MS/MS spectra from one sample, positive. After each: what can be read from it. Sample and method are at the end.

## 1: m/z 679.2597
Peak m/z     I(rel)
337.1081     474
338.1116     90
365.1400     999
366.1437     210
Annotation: Candidate ion formulas, none certain: C33H43O15+ (score 0.49, explains 96%). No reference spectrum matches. Observed at 1.8 min.

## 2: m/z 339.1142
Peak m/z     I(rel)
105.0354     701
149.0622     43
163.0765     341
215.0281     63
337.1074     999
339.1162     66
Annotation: Tentatively Diethylene glycol dibenzoate, O=C(OCCOCCOC(=O)c1ccccc1)c1ccccc1 (C18H18O5, [M+Na]+). The selected precursor is its M+2 isotope peak. Observed at 1.8 min.

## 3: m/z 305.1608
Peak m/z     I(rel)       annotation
105.0381     26
122.0376     33
137.0614     495          C8H9O2+
138.0656     60
153.0708     25
181.0651     34
215.0293     27
305.1614     999
Annotation: Likely Hexaethylene glycol, OCCOCCOCCOCCOCCOCCO (C12H26O7, [M+Na]+). This ion alone may not settle the call. Observed at 2.1 min.

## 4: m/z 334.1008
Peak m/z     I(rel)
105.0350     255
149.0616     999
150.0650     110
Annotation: No formula scored well. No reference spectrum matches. Observed at 2.1 min.

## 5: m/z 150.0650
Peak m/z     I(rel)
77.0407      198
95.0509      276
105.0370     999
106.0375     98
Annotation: Best ion formula, uncertain: C7H8N3O+. This scan alone may not settle the call. Some main peaks are unassigned, so the spectrum may be mixed. Observed at 2.2 min.

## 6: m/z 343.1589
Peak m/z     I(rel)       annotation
105.0350     984          C7H5O+
106.0388     55
153.0580     60
163.0779     999
164.0818     87
181.0517     53           C9H9O4+
185.0830     125          C9H13O4+
Annotation: Tentatively Di(propylene glycol) dibenzoate, CC(COCC(C)OC(=O)c1ccccc1)OC(=O)c1ccccc1 (C20H22O5, [M+H]+). Observed at 2.3 min.
Possible structures for C20H22O5 [M+H]+ (probability): Di(propylene glycol) dibenzoate, CC(COCC(C)OC(=O)c1ccccc1)OC(=O)c1ccccc1 0.60; 2-(2-benzoyloxypropoxy)propyl benzoate, CC(COC(=O)c1ccccc1)OCC(C)OC(=O)c1ccccc1 0.11; 3-(3-benzoyloxypropoxy)propyl benzoate, O=C(OCCCOCCCOC(=O)c1ccccc1)c1ccccc1 0.10; 2-(1-benzoyloxypropan-2-yloxy)propyl benzoate, CC(COC(=O)c1ccccc1)OC(C)COC(=O)c1ccccc1 0.09; not listed 0.10

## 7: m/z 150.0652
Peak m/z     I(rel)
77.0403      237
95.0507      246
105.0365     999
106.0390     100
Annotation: Best ion formula, uncertain: C7H8N3O+. This scan alone may not settle the call. Some main peaks are unassigned, so the spectrum may be mixed. Observed at 2.4 min.

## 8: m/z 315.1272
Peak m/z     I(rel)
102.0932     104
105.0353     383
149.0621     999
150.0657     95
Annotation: Best ion formula, uncertain: C18H19O5+. Some main peaks are unassigned, so the spectrum may be mixed. Observed at 2.4 min.

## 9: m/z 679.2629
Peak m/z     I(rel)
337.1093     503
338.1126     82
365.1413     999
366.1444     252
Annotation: Candidate ion formulas, none certain: C33H43O15+ (score 0.27, explains 100%). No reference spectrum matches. Observed at 2.4 min.

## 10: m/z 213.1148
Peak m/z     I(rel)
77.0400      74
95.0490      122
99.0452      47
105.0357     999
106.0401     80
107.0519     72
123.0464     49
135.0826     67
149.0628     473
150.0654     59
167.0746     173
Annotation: Ion formula C11H17O4+; adduct and structure open. This scan alone may not settle the call. Some main peaks are unassigned, so the spectrum may be mixed. Observed at 2.5 min.

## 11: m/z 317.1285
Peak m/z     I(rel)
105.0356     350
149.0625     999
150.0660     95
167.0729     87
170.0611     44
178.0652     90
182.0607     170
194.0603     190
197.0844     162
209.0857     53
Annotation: Best ion formula, uncertain: C18H19O5+. The selected precursor is its M+2 isotope peak. Observed at 2.5 min.

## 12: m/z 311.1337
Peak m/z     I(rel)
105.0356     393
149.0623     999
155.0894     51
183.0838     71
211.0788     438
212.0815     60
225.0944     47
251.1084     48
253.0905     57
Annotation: Candidate ion formulas, none certain: C16H23O4S+ (score 0.17, explains 93%). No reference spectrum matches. Observed at 2.8 min.

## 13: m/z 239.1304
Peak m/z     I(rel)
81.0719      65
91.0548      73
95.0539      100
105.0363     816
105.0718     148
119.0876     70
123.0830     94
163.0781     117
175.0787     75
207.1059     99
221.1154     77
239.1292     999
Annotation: Ion formula C13H19O4+; adduct and structure open. This scan alone may not settle the call. Observed at 2.9 min.

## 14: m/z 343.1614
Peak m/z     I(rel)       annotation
105.0353     911          C7H5O+
106.0385     66
163.0789     999
164.0829     94
181.0537     103
202.1097     78
341.1657     43
341.2017     49
Annotation: Best ion formula, uncertain: C19H23N2O4+. This scan alone may not settle the call. Observed at 2.9 min.

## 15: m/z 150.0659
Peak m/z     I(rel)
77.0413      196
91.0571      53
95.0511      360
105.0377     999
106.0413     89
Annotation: Likely formula C7H7N3O ([M+H]+, ion C7H8N3O+). Some main peaks are unassigned, so the spectrum may be mixed. Observed at 3.0 min.

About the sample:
Organism or sample type: Homo sapiens
Instrument: maXis
Study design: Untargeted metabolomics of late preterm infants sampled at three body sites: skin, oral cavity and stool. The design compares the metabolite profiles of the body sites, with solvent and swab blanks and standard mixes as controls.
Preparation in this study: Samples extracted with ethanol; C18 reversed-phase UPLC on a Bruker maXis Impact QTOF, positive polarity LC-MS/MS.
Method: C18 RP-UPLC maXis Impact positive mode
Material: oral cavity swab
Clinical group: healthy late preterm infant
Keywords: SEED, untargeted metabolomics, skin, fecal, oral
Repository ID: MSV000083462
